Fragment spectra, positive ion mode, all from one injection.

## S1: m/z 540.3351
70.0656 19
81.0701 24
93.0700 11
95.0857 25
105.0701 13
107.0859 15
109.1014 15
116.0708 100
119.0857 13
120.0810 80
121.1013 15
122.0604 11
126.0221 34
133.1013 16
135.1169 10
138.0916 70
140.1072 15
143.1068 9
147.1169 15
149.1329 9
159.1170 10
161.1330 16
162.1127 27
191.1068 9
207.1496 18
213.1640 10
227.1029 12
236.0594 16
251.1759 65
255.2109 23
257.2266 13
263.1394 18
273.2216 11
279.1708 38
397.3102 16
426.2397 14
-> Small ions: 162.1127 C7H16NO3+, 161.1330 C12H17+, 159.1170 C12H15+, 149.1329 C11H17+, 147.1169 C11H15+, 143.1068 C8H15O2+, 140.1072 C8H14NO+, 138.0916 C8H12NO+, 135.1169 C10H15+, 133.1013 C10H13+, 122.0604 C7H8NO+, 121.1013 C9H13+, 120.0810 C8H10N+, 119.0857 C9H11+, 116.0708 C5H10NO2+, 109.1014 C8H13+, 107.0859 C8H11+, 105.0701 C8H9+, 95.0857 C7H11+, 93.0700 C7H9+, 81.0701 C6H9+, 70.0656 C4H8N+. Commonly read as 120.0810 (phenylalanine immonium), 70.0656 (proline immonium), though other structures fit. Eluted at 232 s.

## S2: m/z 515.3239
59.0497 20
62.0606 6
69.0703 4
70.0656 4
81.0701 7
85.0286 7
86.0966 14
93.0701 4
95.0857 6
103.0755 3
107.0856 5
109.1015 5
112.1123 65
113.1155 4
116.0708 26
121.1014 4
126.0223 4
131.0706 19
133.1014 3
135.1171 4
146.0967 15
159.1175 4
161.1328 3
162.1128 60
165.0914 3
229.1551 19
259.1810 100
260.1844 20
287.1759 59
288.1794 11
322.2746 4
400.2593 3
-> Ion C28H43N4O5+, likely [M+H]+ of C28H42N4O5; structure open. A better scan would help confirm this. Eluted at 233 s.
Peak formulas, by exact mass: 287.1759 = C17H23N2O2+ | 259.1810 = C16H23N2O+ | 229.1551 = C11H21N2O3+ | 162.1128 = C7H16NO3+ | 146.0967 = C10H12N+ | 131.0706 = C6H11O3+ | 121.1014 = C9H13+ | 116.0708 = C5H10NO2+ | 112.1123 = C7H14N+ | 109.1015 = C8H13+ | 107.0856 = C8H11+ | 95.0857 = C7H11+ | 86.0966 = C5H12N+ | 85.0286 = C4H5O2+ | 81.0701 = C6H9+ | 62.0606 = C2H8NO+ | 59.0497 = C3H7O+

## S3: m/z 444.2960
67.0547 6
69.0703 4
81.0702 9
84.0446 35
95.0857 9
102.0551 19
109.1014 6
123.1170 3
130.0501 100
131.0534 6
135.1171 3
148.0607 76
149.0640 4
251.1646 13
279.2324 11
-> Tentatively 2-(17-carboxyheptadecanoylamino)pentanedioic acid, O=C(O)CCCCCCCCCCCCCCCCC(=O)NC(CCC(=O)O)C(=O)O or a related isomer (C23H41NO7, [M+H]+). Likely class: Carboxylic acids and derivatives. Eluted at 233 s.
Possible structures for C23H41NO7 [M+H]+ (probability): 2-(17-carboxyheptadecanoylamino)pentanedioic acid, O=C(O)CCCCCCCCCCCCCCCCC(=O)NC(CCC(=O)O)C(=O)O (0.17) | O=C(O)CCC(NC(=O)CCCCCCCC1OC1CCCCCCCCO)C(=O)O (in silico) (0.05) | CCCCCCC(O)CC1OC1CCCCCCCC(=O)NC(CCC(=O)O)C(=O)O (in silico) (0.04) | not listed (0.74)
Peak formulas, by exact mass: 279.2324 = C18H31O2+ | 251.1646 = C15H23O3+ | 148.0607 = C5H10NO4+ | 130.0501 = C5H8NO3+ | 109.1014 = C8H13+ | 102.0551 = C4H8NO2+ | 95.0857 = C7H11+ | 84.0446 = C4H6NO+ | 81.0702 = C6H9+ | 67.0547 = C5H7+

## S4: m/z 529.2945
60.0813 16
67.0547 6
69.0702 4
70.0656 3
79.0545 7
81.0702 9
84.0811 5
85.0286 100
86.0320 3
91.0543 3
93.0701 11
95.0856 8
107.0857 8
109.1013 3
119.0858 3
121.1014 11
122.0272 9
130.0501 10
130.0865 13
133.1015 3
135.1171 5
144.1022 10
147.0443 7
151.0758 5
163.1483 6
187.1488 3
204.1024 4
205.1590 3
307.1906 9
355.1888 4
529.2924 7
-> Ranked ion formulas (unconfirmed): C26H45N2O7S+ (score 0.58, explains 100%). If C26H45N2O7S+: main product ions: 307.1906 C18H27O4+, 204.1024 C12H14NO2+, 163.1483 C12H19+, 151.0758 C9H11O2+, 147.0443 C9H7O2+, 144.1022 C7H14NO2+, 135.1171 C10H15+, 130.0865 C6H12NO2+, 130.0501 C5H8NO3+, 122.0272 C3H8NO2S+, 121.1014 C9H13+, 107.0857 C8H11+, 95.0856 C7H11+, 93.0701 C7H9+, 85.0286 C4H5O2+, 84.0811 C5H10N+, 81.0702 C6H9+, 79.0545 C6H7+, 67.0547 C5H7+, 60.0813 C3H10N+. Eluted at 234 s.

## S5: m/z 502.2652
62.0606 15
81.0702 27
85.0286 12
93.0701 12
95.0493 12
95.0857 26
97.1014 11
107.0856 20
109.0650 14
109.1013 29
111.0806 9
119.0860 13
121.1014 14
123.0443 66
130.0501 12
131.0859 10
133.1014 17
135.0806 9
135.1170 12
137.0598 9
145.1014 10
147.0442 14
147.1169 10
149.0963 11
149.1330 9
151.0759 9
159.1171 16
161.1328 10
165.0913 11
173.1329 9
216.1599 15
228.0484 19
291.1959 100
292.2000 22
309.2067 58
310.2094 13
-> Ion formula probably C24H40NO10+. Eluted at 234 s.
Peak formulas, by exact mass: 309.2067 = C18H29O4+ | 291.1959 = C18H27O3+ | 216.1599 = C11H22NO3+ | 173.1329 = C13H17+ | 165.0913 = C10H13O2+ | 161.1328 = C12H17+ | 159.1171 = C12H15+ | 151.0759 = C9H11O2+ | 149.1330 = C11H17+ | 149.0963 = C10H13O+ | 147.1169 = C11H15+ | 147.0442 = C9H7O2+ | 145.1014 = C11H13+ | 137.0598 = C8H9O2+ | 135.1170 = C10H15+ | 135.0806 = C9H11O+ | 133.1014 = C10H13+ | 131.0859 = C10H11+ | 123.0443 = C7H7O2+ | 121.1014 = C9H13+ | 119.0860 = C9H11+ | 111.0806 = C7H11O+ | 109.1013 = C8H13+ | 109.0650 = C7H9O+ | 107.0856 = C8H11+ | 97.1014 = C7H13+ | 95.0857 = C7H11+ | 95.0493 = C6H7O+ | 93.0701 = C7H9+ | 85.0286 = C4H5O2+ | 81.0702 = C6H9+

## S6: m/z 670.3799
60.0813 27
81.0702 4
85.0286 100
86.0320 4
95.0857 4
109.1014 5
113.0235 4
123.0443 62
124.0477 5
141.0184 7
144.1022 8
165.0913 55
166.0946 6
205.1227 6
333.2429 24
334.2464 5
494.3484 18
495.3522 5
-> Ranked ion formulas (unconfirmed): C34H56NO12+ (score 0.59, explains 87%). If C34H56NO12+: main product ions: 494.3484 C28H48NO6+, 333.2429 C21H33O3+, 205.1227 C13H17O2+, 165.0913 C10H13O2+, 141.0184 C6H5O4+, 123.0443 C7H7O2+, 109.1014 C8H13+, 95.0857 C7H11+, 85.0286 C4H5O2+, 81.0702 C6H9+. Neutral losses: C6H8O6 to 494.3484. Eluted at 234 s.

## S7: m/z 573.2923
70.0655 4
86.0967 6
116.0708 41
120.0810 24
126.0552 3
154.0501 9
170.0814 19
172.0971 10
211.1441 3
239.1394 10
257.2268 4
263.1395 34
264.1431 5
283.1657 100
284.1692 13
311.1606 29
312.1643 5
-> Ranked ion formulas (unconfirmed): C29H41N4O8+ (score 0.14, explains 100%). Small ions: 172.0971 C8H14NO3+, 170.0814 C8H12NO3+, 154.0501 C7H8NO3+, 120.0810 C8H10N+, 116.0708 C5H10NO2+, 86.0967 C5H12N+. Commonly read as 120.0810 (phenylalanine immonium), though other structures fit. Eluted at 235 s.

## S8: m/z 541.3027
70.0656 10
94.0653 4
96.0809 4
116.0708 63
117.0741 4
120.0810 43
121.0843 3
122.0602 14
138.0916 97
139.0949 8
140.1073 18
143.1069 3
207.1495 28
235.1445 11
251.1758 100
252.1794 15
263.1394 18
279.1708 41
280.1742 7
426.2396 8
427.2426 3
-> Ion C29H41N4O6+, likely [M+H]+ of C29H40N4O6; structure open. Eluted at 235 s.
Peak formulas, by exact mass: 426.2396 = C24H32N3O4+ | 279.1708 = C15H23N2O3+ | 263.1394 = C14H19N2O3+ | 251.1758 = C14H23N2O2+ | 235.1445 = C13H19N2O2+ | 207.1495 = C12H19N2O+ | 140.1073 = C8H14NO+ | 138.0916 = C8H12NO+ | 122.0602 = C7H8NO+ | 120.0810 = C8H10N+ | 116.0708 = C5H10NO2+ | 70.0656 = C4H8N+

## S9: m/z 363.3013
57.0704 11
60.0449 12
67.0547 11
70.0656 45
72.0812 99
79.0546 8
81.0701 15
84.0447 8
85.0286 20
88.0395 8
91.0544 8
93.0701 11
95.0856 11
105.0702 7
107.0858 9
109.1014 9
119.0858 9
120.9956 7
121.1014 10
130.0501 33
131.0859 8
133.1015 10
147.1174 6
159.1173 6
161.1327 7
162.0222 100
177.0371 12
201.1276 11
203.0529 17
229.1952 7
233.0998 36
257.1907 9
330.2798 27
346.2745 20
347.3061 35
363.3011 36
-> Ion formula C22H39N2O2+; adduct and structure open. A better scan would help confirm this. Eluted at 235 s.

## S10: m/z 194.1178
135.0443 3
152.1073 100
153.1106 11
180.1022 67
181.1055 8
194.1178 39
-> Tentatively fusaric acid methyl ester, CCCCc1ccc(C(=O)OC)nc1 (C11H15NO2, [M+H]+). Likely class: Pyridines and derivatives. Eluted at 236 s.
Possible structures for C11H15NO2 [M+H]+ (probability): fusaric acid methyl ester, CCCCc1ccc(C(=O)OC)nc1 (0.54) | not listed (0.46)
Peak formulas, by exact mass: 194.1178 = C11H16NO2+ (precursor) | 180.1022 = C10H14NO2+ | 152.1073 = C9H14NO+

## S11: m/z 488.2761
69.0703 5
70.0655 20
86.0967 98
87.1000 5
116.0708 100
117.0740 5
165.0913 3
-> Ion formula probably C26H38N3O6+. Eluted at 237 s.
Peak formulas, by exact mass: 116.0708 = C5H10NO2+ | 86.0967 = C5H12N+ | 70.0655 = C4H8N+ | 69.0703 = C5H9+

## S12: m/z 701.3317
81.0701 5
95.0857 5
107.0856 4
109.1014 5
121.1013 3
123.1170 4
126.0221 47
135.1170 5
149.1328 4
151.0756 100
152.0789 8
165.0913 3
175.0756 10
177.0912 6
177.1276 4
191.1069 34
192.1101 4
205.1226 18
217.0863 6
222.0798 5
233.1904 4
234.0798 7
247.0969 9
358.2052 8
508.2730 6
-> Ion C33H53N2O12S+, likely [M+NH4]+ of C33H49NO12S; structure open. Eluted at 238 s.
Possible structures for C33H49NO12S [M+NH4]+ (probability): CC(=CCCC1(C)CCc2cc(OC3OC(C(=O)O)C(O)C(O)C3O)c(C)c(C)c2O1)CCC=C(C)CCC(=O)NCCS(=O)(=O)O (in silico) (0.12) | not listed (0.88)
Peak formulas, by exact mass: 508.2730 = C27H42NO6S+ | 358.2052 = C18H32NO4S+ | 247.0969 = C14H15O4+ | 234.0798 = C9H16NO4S+ | 222.0798 = C8H16NO4S+ | 217.0863 = C13H13O3+ | 205.1226 = C13H17O2+ | 191.1069 = C12H15O2+ | 177.0912 = C11H13O2+ | 175.0756 = C11H11O2+ | 151.0756 = C9H11O2+ | 149.1328 = C11H17+ | 135.1170 = C10H15+ | 126.0221 = C2H8NO3S+ | 109.1014 = C8H13+ | 95.0857 = C7H11+ | 81.0701 = C6H9+

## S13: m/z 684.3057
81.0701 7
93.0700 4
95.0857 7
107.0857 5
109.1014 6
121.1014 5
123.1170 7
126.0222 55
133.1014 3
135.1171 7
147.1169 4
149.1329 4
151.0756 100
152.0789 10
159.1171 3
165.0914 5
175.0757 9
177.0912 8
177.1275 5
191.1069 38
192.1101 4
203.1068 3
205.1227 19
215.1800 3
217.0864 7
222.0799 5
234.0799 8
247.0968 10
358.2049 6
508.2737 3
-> Ion formula probably C33H50NO12S+. Another ion of the same compound would help confirm this. Eluted at 238 s.
Peak formulas, by exact mass: 358.2049 = C18H32NO4S+ | 247.0968 = C14H15O4+ | 234.0799 = C9H16NO4S+ | 222.0799 = C8H16NO4S+ | 217.0864 = C13H13O3+ | 205.1227 = C13H17O2+ | 191.1069 = C12H15O2+ | 177.1275 = C12H17O+ | 177.0912 = C11H13O2+ | 175.0757 = C11H11O2+ | 165.0914 = C10H13O2+ | 151.0756 = C9H11O2+ | 149.1329 = C11H17+ | 135.1171 = C10H15+ | 126.0222 = C2H8NO3S+ | 123.1170 = C9H15+ | 121.1014 = C9H13+ | 109.1014 = C8H13+ | 107.0857 = C8H11+ | 95.0857 = C7H11+ | 81.0701 = C6H9+

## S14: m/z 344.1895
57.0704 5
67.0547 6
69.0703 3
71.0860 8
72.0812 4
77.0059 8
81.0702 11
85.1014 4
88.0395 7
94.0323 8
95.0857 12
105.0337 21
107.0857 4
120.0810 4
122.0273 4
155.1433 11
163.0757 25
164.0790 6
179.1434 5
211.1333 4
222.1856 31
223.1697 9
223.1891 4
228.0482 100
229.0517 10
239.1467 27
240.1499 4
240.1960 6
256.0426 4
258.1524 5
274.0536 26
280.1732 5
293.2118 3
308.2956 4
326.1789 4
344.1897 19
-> Ion C17H30NO4S+, likely [M+H]+ of C17H29NO4S; structure open. A better scan would help confirm this. Eluted at 239 s.
Peak formulas, by exact mass: 344.1897 = C17H30NO4S+ (precursor) | 280.1732 = C16H26NOS+ | 258.1524 = C13H24NO2S+ | 240.1960 = C14H26NO2+ | 239.1467 = C14H23OS+ | 223.1697 = C14H23O2+ | 222.1856 = C14H24NO+ | 211.1333 = C12H19O3+ | 179.1434 = C12H19O+ | 163.0757 = C10H11O2+ | 155.1433 = C10H19O+ | 120.0810 = C8H10N+ | 107.0857 = C8H11+ | 105.0337 = C7H5O+ | 95.0857 = C7H11+ | 94.0323 = C2H8NOS+ | 88.0395 = C3H6NO2+ | 85.1014 = C6H13+ | 81.0702 = C6H9+ | 77.0059 = C2H5OS+ | 72.0812 = C4H10N+ | 71.0860 = C5H11+ | 67.0547 = C5H7+ | 57.0704 = C4H9+

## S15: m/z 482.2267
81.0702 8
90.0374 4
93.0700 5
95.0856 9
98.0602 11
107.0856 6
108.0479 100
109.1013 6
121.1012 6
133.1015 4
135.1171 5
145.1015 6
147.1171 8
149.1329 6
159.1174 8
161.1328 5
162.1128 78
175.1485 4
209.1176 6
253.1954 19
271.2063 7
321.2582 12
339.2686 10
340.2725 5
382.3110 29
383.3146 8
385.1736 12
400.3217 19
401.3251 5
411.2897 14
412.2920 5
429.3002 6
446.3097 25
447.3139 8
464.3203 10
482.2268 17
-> Ion formula C24H33N3NaO6+; adduct and structure open. Another ion of the same compound would help confirm this. Some main peaks are unassigned, so the spectrum may be mixed. Eluted at 239 s.

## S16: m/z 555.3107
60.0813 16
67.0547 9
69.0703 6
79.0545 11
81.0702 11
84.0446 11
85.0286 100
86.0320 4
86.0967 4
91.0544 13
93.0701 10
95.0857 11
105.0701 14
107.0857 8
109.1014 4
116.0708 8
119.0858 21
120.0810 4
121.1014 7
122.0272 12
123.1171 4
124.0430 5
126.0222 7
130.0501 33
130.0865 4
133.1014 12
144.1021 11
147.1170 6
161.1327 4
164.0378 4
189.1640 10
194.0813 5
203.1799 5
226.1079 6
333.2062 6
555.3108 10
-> Ranked ion formulas (unconfirmed): C28H47N2O7S+ (score 0.68, explains 100%). If C28H47N2O7S+: peaks explained: 333.2062 C20H29O4+, 226.1079 C11H16NO4+, 203.1799 C15H23+, 194.0813 C10H12NO3+, 189.1640 C14H21+, 147.1170 C11H15+, 144.1021 C7H14NO2+, 133.1014 C10H13+, 130.0865 C6H12NO2+, 130.0501 C5H8NO3+, 126.0222 C2H8NO3S+, 124.0430 C3H10NO2S+, 122.0272 C3H8NO2S+, 121.1014 C9H13+, 120.0810 C8H10N+, 119.0858 C9H11+, 116.0708 C5H10NO2+, 109.1014 C8H13+, 107.0857 C8H11+, 105.0701 C8H9+, 95.0857 C7H11+, 93.0701 C7H9+, 91.0544 C7H7+, 85.0286 C4H5O2+, 84.0446 C4H6NO+, 81.0702 C6H9+, 79.0545 C6H7+, 69.0703 C5H9+, 67.0547 C5H7+, 60.0813 C3H10N+. Eluted at 240 s.

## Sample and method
Organism: Mus musculus
Acquired on: Q Exactive
Method: C18 positive mode DDA Q Exactive
Material: feces
Dataset: Maternal Infant Mouse Antibiotics
Repository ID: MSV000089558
